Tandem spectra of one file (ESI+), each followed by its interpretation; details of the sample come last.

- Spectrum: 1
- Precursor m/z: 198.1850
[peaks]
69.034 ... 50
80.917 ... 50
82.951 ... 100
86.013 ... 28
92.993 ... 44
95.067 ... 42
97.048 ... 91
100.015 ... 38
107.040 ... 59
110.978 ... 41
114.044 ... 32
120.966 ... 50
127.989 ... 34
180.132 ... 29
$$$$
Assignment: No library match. No confident formula. tR 8.3 min. Collision energy 35.

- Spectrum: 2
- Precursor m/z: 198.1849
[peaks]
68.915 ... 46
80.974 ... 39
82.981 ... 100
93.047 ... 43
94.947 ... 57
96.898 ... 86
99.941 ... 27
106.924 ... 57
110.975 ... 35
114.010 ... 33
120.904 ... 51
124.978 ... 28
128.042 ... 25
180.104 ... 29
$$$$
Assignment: Tentative composition C12H24NO+. Some main peaks are unassigned, so the spectrum may be mixed. tR 8.4 min. Collision energy 35.

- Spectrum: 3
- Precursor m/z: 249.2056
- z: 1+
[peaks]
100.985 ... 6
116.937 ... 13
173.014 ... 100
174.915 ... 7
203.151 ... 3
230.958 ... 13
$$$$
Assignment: Likely inorganic or metal-containing ion. This scan alone may not settle the call. tR 8.7 min. Collision energy 35.

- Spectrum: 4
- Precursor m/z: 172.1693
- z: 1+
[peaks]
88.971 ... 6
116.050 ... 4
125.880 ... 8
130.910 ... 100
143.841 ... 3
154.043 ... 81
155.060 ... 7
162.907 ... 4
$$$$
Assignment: Tentative composition C10H22NO+. Some main peaks are unassigned, so the spectrum may be mixed. tR 8.7 min. Collision energy 35.

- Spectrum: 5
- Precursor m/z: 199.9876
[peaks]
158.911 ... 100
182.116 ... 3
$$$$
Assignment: Likely inorganic or metal-containing ion. The spectrum may be mixed. tR 8.7 min. Collision energy 35.

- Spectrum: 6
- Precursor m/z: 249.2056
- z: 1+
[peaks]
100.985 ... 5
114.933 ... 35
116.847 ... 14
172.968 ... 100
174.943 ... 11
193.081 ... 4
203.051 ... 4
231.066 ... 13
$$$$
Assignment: Likely inorganic or metal-containing ion. tR 8.7 min. Collision energy 35.

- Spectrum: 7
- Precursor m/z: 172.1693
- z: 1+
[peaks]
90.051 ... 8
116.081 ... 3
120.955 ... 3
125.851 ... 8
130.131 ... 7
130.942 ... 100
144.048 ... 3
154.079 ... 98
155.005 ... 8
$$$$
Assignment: Tentative composition C10H22NO+. Some main peaks are unassigned, so the spectrum may be mixed. tR 8.7 min. Collision energy 35.

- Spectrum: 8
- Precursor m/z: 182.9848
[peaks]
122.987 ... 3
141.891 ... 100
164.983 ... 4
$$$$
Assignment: Likely inorganic or metal-containing ion. The spectrum may be mixed. tR 8.7 min. Collision energy 35.

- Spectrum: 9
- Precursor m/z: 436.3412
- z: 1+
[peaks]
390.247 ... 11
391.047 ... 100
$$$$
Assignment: Tentative composition C26H46NO4+. Some main peaks are unassigned, so the spectrum may be mixed. tR 8.8 min. Collision energy 35.

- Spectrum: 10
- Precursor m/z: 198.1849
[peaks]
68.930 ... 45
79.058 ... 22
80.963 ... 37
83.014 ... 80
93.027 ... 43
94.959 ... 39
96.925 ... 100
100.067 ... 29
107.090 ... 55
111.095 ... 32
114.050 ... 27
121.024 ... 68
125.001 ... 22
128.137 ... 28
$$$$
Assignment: Tentative composition C12H24NO+. Some main peaks are unassigned, so the spectrum may be mixed. tR 8.8 min. Collision energy 35.

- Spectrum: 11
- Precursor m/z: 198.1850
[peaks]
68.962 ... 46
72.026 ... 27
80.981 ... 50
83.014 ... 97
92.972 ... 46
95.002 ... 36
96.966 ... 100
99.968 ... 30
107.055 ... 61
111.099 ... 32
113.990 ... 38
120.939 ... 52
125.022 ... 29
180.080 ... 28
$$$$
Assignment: Tentative composition C12H24NO+. Some main peaks are unassigned, so the spectrum may be mixed. tR 8.8 min. Collision energy 35.

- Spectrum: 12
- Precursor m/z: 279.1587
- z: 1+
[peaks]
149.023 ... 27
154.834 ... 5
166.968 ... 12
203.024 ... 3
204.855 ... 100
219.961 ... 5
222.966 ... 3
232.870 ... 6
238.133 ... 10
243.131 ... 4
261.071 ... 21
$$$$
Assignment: Tentative composition C16H23O4+. Some main peaks are unassigned, so the spectrum may be mixed. tR 9.0 min. Collision energy 35.

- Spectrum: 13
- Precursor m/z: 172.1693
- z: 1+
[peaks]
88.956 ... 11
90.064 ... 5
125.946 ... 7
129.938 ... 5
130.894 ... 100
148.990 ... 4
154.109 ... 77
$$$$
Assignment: Tentative composition C10H22NO+. Some main peaks are unassigned, so the spectrum may be mixed. tR 9.1 min. Collision energy 35.

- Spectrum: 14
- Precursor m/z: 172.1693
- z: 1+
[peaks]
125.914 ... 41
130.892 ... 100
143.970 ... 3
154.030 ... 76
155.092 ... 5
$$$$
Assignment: Tentative composition C10H22NO+. Some main peaks are unassigned, so the spectrum may be mixed. The spectrum may be mixed. tR 9.1 min. Collision energy 35.

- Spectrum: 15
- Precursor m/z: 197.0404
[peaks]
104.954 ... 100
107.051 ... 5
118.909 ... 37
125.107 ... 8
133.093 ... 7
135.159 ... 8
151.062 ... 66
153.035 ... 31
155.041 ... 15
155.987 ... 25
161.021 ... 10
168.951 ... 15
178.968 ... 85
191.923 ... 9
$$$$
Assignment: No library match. No confident formula. tR 9.3 min. Collision energy 35.

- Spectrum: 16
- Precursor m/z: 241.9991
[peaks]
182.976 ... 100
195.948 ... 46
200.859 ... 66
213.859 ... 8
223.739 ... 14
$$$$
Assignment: Likely inorganic or metal-containing ion. tR 9.3 min. Collision energy 35.

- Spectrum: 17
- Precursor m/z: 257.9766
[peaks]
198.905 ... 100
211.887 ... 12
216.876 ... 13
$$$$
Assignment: Likely inorganic or metal-containing ion. tR 9.3 min. Collision energy 35.

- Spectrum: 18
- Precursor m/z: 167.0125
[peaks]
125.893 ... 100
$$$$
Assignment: Likely inorganic or metal-containing ion. tR 9.3 min. Collision energy 35.

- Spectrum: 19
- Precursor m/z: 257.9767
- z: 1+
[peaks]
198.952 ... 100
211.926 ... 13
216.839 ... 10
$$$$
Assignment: Likely inorganic or metal-containing ion. tR 9.3 min. Collision energy 35.

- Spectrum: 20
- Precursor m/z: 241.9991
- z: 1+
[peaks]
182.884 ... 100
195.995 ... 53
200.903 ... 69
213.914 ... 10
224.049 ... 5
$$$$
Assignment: Likely inorganic or metal-containing ion. tR 9.3 min. Collision energy 35.

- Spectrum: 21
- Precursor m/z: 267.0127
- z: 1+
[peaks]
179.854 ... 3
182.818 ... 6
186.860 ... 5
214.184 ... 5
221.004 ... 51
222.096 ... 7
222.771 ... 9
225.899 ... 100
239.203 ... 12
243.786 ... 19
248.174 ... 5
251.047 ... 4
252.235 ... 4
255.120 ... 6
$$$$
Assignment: Likely inorganic or metal-containing ion. This scan alone may not settle the call. tR 9.4 min. Collision energy 35.

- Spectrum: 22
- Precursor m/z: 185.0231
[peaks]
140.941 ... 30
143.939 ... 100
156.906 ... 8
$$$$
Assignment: Likely inorganic or metal-containing ion. tR 9.4 min. Collision energy 35.

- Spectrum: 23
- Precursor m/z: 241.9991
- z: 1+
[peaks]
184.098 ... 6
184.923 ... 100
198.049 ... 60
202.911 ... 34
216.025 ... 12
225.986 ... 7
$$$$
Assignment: Likely inorganic or metal-containing ion. This scan alone may not settle the call. tR 9.4 min. Collision energy 35.

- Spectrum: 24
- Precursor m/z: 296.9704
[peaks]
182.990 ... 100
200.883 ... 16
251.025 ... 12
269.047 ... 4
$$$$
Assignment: Likely inorganic or metal-containing ion. This scan alone may not settle the call. tR 9.4 min. Collision energy 35.

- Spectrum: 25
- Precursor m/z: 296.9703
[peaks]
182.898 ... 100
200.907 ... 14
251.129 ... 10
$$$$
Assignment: Likely inorganic or metal-containing ion. tR 9.5 min. Collision energy 35.

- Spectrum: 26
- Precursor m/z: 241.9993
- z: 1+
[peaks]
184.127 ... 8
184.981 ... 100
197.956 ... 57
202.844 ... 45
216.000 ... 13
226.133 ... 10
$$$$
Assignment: Likely inorganic or metal-containing ion. tR 9.5 min. Collision energy 35.

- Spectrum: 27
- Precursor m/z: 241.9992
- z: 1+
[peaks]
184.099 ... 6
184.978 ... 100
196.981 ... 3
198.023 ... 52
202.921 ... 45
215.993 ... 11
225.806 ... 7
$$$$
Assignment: Likely inorganic or metal-containing ion. This scan alone may not settle the call. tR 9.5 min. Collision energy 35.

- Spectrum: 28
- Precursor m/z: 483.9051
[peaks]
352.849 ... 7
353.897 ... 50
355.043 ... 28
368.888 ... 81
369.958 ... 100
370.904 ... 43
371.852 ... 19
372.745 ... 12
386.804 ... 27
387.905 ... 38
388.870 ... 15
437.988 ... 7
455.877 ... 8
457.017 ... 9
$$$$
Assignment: Likely inorganic or metal-containing ion. tR 9.6 min. Collision energy 35.

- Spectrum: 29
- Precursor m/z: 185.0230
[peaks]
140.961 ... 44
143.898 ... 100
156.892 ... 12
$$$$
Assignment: Likely inorganic or metal-containing ion. tR 9.6 min. Collision energy 35.

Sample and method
Listed for the study as a whole: Petroselinum crispum, blank sample
Acquired on: LTQ-FT (Thermo Fisher Scientific)
This injection: organism: Petroselinum crispum; cultivar: Paramount; tissue: shoot; treatment: greenhouse grown, 34S labeled
Data set: LC-MS analysis of parsley
Accession: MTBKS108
